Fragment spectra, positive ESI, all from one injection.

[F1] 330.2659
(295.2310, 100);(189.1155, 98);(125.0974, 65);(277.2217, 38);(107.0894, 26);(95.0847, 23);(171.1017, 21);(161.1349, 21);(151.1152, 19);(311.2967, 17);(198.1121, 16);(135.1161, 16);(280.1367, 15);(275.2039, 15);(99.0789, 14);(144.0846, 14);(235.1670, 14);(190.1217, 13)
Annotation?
Tentative composition C18H36NO4+. Eluted at 6.1 min.

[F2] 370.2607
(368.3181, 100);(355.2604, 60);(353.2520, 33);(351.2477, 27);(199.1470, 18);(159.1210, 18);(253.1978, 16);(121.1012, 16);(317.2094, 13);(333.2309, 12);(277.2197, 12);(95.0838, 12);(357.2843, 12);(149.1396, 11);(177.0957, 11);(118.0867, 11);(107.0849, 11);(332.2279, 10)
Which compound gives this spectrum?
Tentative composition C20H36NO5+. A better scan would help confirm this. Some main peaks are unassigned, so the spectrum may be mixed. Eluted at 6.1 min.

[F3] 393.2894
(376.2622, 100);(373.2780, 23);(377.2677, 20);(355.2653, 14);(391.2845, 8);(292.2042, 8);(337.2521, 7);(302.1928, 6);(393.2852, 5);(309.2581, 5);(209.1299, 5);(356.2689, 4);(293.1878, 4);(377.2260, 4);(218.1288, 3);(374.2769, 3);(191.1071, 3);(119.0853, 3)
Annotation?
Neutral losses: NH3 to 376.2622. Ranked ion formulas (unconfirmed): C21H37N4O3+ (69% of fragment height). If right, neutral C21H36N4O3, [M+H]+. Assuming C21H37N4O3+: fragments: 376.2622 C21H34N3O3+, 337.2521 C19H33N2O3+, 309.2581 C18H33N2O2+, 293.1878 C16H25N2O3+, 292.2042 C16H26N3O2+, 209.1299 C11H17N2O2+. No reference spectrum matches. Eluted at 6.2 min.

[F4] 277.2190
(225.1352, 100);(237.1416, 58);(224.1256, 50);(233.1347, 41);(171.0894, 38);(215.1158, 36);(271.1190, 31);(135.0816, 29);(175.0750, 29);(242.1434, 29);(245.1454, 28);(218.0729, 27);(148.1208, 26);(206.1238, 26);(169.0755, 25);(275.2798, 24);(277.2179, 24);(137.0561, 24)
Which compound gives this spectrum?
Tentative composition C18H29O2+. This spectrum alone may not be enough to confirm it. Some main peaks are unassigned, so the spectrum may be mixed. Eluted at 6.2 min.

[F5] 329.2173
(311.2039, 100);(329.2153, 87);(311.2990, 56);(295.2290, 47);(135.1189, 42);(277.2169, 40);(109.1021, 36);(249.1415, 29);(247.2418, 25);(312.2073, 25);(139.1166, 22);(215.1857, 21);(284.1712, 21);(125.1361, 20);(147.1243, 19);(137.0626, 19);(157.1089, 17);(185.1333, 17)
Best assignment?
Neutral losses: H2S to 295.2290. By mass alone: 147.1243 C5H15N4O+, 135.1189 C10H15+. No formula scored well. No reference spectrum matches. Eluted at 6.4 min.

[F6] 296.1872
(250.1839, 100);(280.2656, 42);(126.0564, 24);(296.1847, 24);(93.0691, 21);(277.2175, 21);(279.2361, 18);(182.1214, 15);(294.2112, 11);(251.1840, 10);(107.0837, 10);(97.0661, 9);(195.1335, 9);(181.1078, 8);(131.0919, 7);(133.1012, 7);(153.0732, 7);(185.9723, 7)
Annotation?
Likely formula C16H25NO4 ([M+H]+, ion C16H26NO4+). Eluted at 6.5 min.
Peak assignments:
  93.0691: C7H9+
  97.0661: C6H9O+ (loss of C10H17NO3)
  126.0564: C6H8NO2+ (loss of C10H18O2)
  133.1012: C10H13+ (loss of C6H13NO4)
  250.1839: C15H24NO2+ (loss of CH2O2)
  296.1847: precursor

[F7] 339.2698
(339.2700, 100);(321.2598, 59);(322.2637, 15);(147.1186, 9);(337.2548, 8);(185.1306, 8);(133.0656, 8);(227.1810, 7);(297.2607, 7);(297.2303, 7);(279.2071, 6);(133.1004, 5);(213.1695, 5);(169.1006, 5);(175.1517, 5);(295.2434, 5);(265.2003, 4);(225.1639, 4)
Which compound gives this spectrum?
Tentative composition C24H35O+. A better scan would help confirm this. Eluted at 6.7 min.
Peak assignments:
  133.0656: C9H9O+
  133.1004: C10H13+
  147.1186: C11H15+ (loss of C13H20O)
  169.1006: C13H13+ (loss of C11H22O)
  225.1639: C17H21+ (loss of C7H14O)
  227.1810: C17H23+ (loss of C7H12O)
  295.2434: C22H31+ (loss of C2H4O)
  297.2607: C22H33+ (loss of C2H2O)
  321.2598: C24H33+ (loss of H2O)
  339.2700: precursor

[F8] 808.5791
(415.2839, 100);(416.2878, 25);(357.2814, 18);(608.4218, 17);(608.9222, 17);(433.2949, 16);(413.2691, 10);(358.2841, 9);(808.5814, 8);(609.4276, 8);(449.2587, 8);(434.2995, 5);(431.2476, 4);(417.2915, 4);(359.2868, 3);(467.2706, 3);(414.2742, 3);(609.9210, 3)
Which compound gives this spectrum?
Tentative composition C48H80NaO8+. What was isolated is the M+1 isotope of that ion. Eluted at 6.8 min.

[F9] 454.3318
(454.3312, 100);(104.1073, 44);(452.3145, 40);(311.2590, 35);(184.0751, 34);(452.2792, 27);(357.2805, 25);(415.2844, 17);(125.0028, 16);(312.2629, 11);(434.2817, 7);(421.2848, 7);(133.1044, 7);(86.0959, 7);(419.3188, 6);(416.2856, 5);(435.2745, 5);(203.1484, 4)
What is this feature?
Probably LPC O-14:0, C22H48NO6P, as [M+H]+. Eluted at 6.9 min.
Peak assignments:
  86.0959: C5H12N+
  104.1073: C5H14NO+
  311.2590: C19H35O3+ (loss of C3H14NO3P)
  454.3312: precursor

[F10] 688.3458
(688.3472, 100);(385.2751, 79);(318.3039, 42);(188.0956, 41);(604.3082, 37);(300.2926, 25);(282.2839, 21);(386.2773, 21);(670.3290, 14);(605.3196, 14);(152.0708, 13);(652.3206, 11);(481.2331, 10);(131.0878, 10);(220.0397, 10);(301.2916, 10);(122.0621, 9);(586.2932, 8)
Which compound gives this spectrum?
Neutral losses: 2 H2O to 652.3206. No formula scored well. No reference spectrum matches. Eluted at 7.0 min.

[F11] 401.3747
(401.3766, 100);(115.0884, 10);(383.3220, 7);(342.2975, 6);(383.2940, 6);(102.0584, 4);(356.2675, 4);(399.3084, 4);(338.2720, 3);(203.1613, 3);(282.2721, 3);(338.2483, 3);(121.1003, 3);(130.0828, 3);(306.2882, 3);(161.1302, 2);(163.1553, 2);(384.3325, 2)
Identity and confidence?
By mass alone: 163.1553 C6H19N4O+, 115.0884 C5H11N2O+. No formula scored well. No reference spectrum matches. Eluted at 7.0 min.

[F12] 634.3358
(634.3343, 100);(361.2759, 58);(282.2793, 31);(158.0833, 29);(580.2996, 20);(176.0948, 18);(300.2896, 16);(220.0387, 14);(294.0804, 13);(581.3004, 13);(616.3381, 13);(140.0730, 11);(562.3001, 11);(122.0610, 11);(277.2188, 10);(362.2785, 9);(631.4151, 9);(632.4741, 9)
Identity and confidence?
By mass alone: 140.0730 C7H10NO2+. No formula scored well. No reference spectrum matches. Eluted at 7.1 min.

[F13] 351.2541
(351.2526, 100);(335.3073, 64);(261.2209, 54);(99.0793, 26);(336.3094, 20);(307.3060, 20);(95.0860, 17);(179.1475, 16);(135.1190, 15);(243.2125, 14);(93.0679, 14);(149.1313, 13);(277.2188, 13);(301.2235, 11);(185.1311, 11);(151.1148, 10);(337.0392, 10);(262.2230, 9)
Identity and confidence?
Tentative composition C21H35O4+. Eluted at 7.2 min.

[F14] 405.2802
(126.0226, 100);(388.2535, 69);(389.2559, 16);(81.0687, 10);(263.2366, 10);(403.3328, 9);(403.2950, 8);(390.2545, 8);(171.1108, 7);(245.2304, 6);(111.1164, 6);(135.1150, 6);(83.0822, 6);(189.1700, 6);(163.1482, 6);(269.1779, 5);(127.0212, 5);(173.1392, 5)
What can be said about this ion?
Tentative composition C20H41N2O4S+. Class: Fatty Acyls. Eluted at 7.4 min.
Peak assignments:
  81.0687: C6H9+
  111.1164: C8H15+
  126.0226: C2H8NO3S+
  127.0212: C6H7OS+
  135.1150: C5H15N2O2+
  163.1482: C12H19+
  189.1700: C11H25S+
  269.1779: C15H25O4+ (loss of C5H16N2S)
  388.2535: C20H38NO4S+ (loss of NH3)

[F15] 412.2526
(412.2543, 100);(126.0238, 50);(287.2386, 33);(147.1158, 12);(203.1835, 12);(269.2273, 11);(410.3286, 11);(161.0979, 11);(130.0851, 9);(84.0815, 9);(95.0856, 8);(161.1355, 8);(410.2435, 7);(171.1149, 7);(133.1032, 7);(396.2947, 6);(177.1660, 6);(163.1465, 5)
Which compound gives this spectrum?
Likely formula C22H37NO4S ([M+H]+, ion C22H38NO4S+). Eluted at 7.5 min.
Peak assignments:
  84.0815: C5H10N+
  95.0856: C7H11+
  126.0238: C2H8NO3S+
  133.1032: C10H13+
  147.1158: C11H15+
  161.0979: C11H13O+
  161.1355: C9H21S+
  177.1660: C13H21+
  203.1835: C12H27S+
  269.2273: C20H29+ (loss of C2H9NO4S)
  412.2543: precursor

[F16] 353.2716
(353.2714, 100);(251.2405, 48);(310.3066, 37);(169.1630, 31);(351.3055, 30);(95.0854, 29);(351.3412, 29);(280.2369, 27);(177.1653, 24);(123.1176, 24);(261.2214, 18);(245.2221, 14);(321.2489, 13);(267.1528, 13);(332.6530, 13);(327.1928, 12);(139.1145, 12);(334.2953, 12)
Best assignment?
Composition C21H37O4+; not identified further. A better scan would help confirm this. Eluted at 7.7 min.

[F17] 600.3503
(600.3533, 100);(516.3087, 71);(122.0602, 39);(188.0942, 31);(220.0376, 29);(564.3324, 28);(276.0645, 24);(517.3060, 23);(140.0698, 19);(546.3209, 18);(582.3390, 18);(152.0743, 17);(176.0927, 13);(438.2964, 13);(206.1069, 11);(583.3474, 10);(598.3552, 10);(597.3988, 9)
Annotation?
Neutral losses: H2O to 582.3390, 2 H2O to 564.3324, 3 H2O to 546.3209, C6H10O5 to 438.2964. Ranked ion formulas (unconfirmed): C27H55NO11P+ (93% of fragment height). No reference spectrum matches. Eluted at 7.7 min.

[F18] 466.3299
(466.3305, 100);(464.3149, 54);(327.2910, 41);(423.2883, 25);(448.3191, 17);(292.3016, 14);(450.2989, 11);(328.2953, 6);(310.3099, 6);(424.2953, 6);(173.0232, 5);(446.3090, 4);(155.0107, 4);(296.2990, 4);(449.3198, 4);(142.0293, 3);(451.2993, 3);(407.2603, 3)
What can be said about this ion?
Composition C23H49NO6P+; not identified further. Class: Glycerophospholipids. Eluted at 7.9 min.
Peak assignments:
  155.0107: C3H8O5P+
  292.3016: C20H38N+ (loss of C3H11O6P)
  296.2990: C19H38NO+ (loss of C4H11O5P)
  310.3099: C20H40NO+ (loss of C3H9O5P)
  327.2910: C20H39O3+ (loss of C3H10NO3P)
  407.2603: C20H40O6P+ (loss of C3H9N)
  423.2883: C21H44O6P+ (loss of C2H5N)
  448.3191: C23H47NO5P+ (loss of H2O)
  450.2989: C22H45NO6P+ (loss of CH4)
  466.3305: precursor

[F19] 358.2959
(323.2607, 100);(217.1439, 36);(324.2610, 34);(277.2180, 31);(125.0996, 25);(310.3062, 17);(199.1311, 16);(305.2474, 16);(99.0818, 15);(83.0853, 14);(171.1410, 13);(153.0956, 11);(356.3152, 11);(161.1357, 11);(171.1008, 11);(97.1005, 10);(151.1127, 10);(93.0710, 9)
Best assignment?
Likely formula C20H36O4 ([M+NH4]+, ion C20H40NO4+). Eluted at 8.0 min.
Peak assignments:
  83.0853: C6H11+
  93.0710: C7H9+
  97.1005: C7H13+
  99.0818: C6H11O+
  151.1127: C10H15O+
  171.1008: C9H15O3+ (loss of C11H25NO)
  217.1439: C11H21O4+ (loss of C9H19N)
  277.2180: C18H29O2+ (loss of C2H11NO2)
  305.2474: C20H33O2+ (loss of 2 H2O + NH3)
  323.2607: C20H35O3+ (loss of H2O + NH3)

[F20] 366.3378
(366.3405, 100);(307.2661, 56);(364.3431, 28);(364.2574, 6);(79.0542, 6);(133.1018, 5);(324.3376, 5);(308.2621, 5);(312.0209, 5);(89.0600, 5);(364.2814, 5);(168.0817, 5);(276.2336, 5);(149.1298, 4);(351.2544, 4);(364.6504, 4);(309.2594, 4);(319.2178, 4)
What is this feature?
Tentative composition C23H44NO2+. A better scan would help confirm this. Eluted at 8.1 min.
Peak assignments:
  79.0542: C6H7+
  133.1018: C10H13+
  307.2661: C20H35O2+ (loss of C3H9N)
  308.2621: C19H34NO2+ (loss of C4H10)
  366.3405: precursor

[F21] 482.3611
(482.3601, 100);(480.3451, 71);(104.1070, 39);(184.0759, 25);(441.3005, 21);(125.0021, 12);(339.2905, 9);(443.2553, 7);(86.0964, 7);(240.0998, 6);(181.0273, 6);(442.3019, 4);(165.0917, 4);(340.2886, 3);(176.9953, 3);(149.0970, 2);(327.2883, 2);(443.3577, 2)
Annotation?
Composition C24H53NO6P+; not identified further. Eluted at 8.1 min.

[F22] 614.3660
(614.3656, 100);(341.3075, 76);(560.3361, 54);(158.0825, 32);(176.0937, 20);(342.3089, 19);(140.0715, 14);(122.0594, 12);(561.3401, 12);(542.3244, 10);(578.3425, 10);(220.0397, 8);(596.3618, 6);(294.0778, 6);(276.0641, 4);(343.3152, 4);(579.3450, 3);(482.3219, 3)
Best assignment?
Neutral losses: 2 H2O to 578.3425, 3 H2O to 560.3361. No formula scored well. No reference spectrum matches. Eluted at 8.2 min.

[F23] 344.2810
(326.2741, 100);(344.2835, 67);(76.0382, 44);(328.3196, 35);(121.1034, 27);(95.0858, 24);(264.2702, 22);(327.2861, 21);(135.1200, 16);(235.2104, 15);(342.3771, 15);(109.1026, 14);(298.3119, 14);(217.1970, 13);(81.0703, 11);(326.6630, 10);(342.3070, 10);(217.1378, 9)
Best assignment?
Tentative composition C19H38NO4+. Eluted at 8.3 min.
Peak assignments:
  76.0382: C2H6NO2+
  81.0703: C6H9+
  95.0858: C7H11+
  109.1026: C8H13+
  121.1034: C9H13+
  217.1970: C16H25+ (loss of C3H13NO4)
  264.2702: C18H34N+ (loss of CH4O4)
  326.2741: C19H36NO3+ (loss of H2O)
  344.2835: precursor

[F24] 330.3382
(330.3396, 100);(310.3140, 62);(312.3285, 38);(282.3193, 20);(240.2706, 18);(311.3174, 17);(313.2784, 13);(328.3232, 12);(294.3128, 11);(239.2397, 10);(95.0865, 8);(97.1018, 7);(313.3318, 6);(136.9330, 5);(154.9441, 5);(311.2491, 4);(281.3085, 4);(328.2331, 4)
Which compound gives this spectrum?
Tentative composition C20H44NO2+. Eluted at 8.3 min.

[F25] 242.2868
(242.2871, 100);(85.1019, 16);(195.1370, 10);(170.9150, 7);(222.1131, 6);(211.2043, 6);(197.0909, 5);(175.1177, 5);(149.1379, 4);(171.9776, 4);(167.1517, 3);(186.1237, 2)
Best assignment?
Tentative composition C16H36N+. Eluted at 8.3 min.

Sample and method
Species: Mus musculus
MS platform: maXis
Preparation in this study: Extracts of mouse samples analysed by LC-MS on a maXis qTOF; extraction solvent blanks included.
Model: MUP-uPA
Genotype: Cd8a knockout
Study: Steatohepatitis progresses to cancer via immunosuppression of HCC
Keywords: HCC, NAFLD, NASH
Repository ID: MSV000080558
